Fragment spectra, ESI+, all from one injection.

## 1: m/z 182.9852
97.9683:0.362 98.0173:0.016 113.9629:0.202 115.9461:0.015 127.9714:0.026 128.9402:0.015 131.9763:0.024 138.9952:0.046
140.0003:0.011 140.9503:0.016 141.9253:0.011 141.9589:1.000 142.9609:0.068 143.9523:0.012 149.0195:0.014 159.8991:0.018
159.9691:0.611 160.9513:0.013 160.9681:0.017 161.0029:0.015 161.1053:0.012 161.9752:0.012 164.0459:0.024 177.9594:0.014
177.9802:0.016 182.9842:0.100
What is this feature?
Likely inorganic or metal-containing ion. tR 223 s.

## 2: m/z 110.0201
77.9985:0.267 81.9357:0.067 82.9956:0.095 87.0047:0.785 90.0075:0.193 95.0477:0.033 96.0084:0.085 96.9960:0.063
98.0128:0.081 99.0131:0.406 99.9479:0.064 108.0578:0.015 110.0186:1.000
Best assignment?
Reads as magnesium adduct ion (MgC2H7O2Na+). A better scan would help confirm this. tR 223 s.

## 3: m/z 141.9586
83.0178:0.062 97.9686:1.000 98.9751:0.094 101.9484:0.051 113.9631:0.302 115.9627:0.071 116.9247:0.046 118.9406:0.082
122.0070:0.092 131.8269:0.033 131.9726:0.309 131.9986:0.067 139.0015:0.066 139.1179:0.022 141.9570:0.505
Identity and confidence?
Likely inorganic or metal-containing ion. tR 224 s.

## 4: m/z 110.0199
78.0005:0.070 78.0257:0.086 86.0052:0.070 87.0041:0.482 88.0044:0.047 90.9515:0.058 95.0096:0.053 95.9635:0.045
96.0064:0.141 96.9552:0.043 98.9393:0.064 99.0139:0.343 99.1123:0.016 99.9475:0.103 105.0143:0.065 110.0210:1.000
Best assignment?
Reads as magnesium adduct ion (MgC2H7O2Na+). A better scan would help confirm this. tR 224 s.

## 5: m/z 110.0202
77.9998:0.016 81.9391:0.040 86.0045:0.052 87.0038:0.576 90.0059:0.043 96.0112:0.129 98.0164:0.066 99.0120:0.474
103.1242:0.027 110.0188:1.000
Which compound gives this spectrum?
Reads as magnesium adduct ion (MgC2H7O2Na+). A better scan would help confirm this. tR 225 s.

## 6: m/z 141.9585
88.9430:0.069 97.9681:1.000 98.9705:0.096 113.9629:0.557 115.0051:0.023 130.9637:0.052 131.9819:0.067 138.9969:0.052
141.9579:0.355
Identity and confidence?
Likely inorganic or metal-containing ion. tR 225 s.

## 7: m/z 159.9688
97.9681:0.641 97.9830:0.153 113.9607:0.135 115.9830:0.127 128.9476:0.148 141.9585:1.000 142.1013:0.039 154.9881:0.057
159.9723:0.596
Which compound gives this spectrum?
Likely inorganic or metal-containing ion. tR 226 s.

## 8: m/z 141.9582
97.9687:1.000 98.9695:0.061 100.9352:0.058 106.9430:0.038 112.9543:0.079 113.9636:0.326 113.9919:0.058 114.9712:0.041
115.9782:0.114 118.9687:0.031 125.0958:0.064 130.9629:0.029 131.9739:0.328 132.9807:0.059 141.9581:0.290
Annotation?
Likely inorganic or metal-containing ion. tR 227 s.

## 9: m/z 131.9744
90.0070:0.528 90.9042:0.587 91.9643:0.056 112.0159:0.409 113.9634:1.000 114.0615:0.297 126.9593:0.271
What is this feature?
Likely inorganic or metal-containing ion. A better scan would help confirm this. tR 228 s.

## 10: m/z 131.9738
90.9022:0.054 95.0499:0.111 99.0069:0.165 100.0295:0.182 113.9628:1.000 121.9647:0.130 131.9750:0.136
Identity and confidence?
Likely inorganic or metal-containing ion. tR 230 s.

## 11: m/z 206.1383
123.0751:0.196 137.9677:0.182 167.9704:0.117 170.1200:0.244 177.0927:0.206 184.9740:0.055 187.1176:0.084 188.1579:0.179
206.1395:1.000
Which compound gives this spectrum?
Tentative composition C9H20NO4+. A better scan would help confirm this. tR 230 s.

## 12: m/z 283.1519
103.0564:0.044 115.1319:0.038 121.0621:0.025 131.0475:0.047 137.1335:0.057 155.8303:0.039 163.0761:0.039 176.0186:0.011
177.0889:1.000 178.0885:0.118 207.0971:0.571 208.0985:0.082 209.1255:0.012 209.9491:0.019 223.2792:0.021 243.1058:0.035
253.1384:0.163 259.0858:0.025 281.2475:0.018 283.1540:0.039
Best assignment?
Tentative composition C11H19N6O3+. Possibly formed in the source. tR 233 s.
Peaks: m/z 283.1540 C11H19N6O3+ precursor; m/z 177.0889 C7H9N6+

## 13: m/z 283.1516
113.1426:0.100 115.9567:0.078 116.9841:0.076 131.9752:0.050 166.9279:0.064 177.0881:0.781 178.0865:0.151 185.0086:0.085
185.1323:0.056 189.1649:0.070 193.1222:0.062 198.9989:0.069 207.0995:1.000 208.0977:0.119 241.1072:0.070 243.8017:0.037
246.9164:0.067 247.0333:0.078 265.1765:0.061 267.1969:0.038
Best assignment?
Tentative composition C11H19N6O3+. Possibly formed in the source. tR 235 s.
Peaks: m/z 207.0995 C8H11N6O+ loss of C3H8O2; m/z 177.0881 C7H9N6+

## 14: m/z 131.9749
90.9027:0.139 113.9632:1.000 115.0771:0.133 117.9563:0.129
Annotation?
Likely inorganic or metal-containing ion. A better scan would help confirm this. tR 236 s.

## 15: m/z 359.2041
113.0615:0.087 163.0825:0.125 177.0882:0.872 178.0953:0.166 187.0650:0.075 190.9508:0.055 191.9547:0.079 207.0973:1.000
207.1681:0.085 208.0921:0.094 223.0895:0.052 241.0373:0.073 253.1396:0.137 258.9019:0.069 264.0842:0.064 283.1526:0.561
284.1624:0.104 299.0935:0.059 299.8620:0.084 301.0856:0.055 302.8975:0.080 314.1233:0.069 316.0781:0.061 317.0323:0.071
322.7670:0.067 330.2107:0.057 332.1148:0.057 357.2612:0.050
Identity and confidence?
Composition C14H27N6O5+; not identified further. tR 237 s.
Peaks: m/z 253.1396 C10H17N6O2+; m/z 208.0921 C6H14N3O5+; m/z 207.0973 C7H15N2O5+; m/z 177.0882 C7H9N6+; m/z 163.0825 C4H11N4O3+
Ranked candidates for C14H28N6O6 [M+H-H2O]+: COCN(CO)c1nc(N(COC)COC)nc(N(COC)COC)n1: 0.30; not listed: 0.70

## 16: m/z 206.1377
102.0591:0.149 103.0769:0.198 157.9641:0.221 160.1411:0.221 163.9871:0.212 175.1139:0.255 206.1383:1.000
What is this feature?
Tentative composition C9H20NO4+. A better scan would help confirm this. tR 237 s.

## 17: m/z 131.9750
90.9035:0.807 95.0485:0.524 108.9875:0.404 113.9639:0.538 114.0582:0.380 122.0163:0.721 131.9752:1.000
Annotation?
Likely inorganic or metal-containing ion. A better scan would help confirm this. tR 237 s.

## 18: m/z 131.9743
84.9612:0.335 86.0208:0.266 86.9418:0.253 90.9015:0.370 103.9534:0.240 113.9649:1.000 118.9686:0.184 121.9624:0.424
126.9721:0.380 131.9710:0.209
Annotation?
Likely inorganic or metal-containing ion. A better scan would help confirm this. tR 238 s.

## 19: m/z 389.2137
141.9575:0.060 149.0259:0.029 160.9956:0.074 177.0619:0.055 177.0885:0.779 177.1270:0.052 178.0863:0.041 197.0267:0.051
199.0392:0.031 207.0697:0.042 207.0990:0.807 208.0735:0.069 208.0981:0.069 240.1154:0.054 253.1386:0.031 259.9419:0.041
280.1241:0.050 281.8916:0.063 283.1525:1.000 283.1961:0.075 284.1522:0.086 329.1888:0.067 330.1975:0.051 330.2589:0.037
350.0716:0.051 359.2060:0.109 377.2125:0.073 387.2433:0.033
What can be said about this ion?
Likely formula C15H28N6O6 ([M+H]+, ion C15H29N6O6+). tR 241 s.
Peaks: m/z 359.2060 C14H27N6O5+ loss of CH2O; m/z 280.1241 C8H18N5O6+; m/z 208.0981 C11H14NO3+; m/z 207.0990 C8H11N6O+; m/z 178.0863 C10H12NO2+; m/z 177.0885 C7H9N6+; m/z 177.0619 C4H9N4O4+
Ranked candidates for C15H28N6O6 [M+H]+: COCN(COC)c1nc(N(COC)COC)nc(N2COC(C)OC2)n1: 0.09; COCN(CC=O)c1nc(N(COC)COC)nc(N(COC)COC)n1: 0.06; not listed: 0.85

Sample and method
Source: Homo sapiens
Mass spectrometer: maXis
Study design: Saliva from children with severe dental caries and caries-free children was profiled by untargeted LC-MS/MS to check whether small-molecule profiles differ with oral health status. The results were compared with biosynthetic gene clusters predicted from oral metagenomes.
Material: saliva
Method: C18 reverse phase, ESI positive, maXis
Clinical group: severe dental caries
Dentition stage: Primary
Extract: methanol-water (4:1)
Data set: Children Saliva
Keywords: Saliva Childhood Caries Health
